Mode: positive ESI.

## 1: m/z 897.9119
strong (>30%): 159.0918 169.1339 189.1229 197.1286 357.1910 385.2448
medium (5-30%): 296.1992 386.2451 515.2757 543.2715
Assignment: Small ions: 159.0918 C10H11N2+. Commonly read as 159.0918 (tryptophan immonium), though other structures fit. Formula: undetermined. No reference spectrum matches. It comes off at 276 s.

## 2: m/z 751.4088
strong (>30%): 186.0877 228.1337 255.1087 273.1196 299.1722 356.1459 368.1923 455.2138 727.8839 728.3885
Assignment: Formula: undetermined. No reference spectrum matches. It comes off at 293 s.

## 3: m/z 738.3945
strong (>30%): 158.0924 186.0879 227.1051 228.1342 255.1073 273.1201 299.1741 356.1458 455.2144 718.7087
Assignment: Small ions: 158.0924 C6H12N3O2+. Formula: undetermined. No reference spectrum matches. It comes off at 278 s.

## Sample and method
Source given for the study: food metagenome
Mass spectrometer: maXis
Preparation in this study: Standard global foodomics ethanol extraction; C18 reversed-phase UHPLC; Bruker maXis Impact QTOF, positive polarity LC-MS/MS.
Material: strawberry protein shake
Extract: ethanol extraction
Method: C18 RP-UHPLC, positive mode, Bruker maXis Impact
Beverage category: complex
Project: GFOP beverage
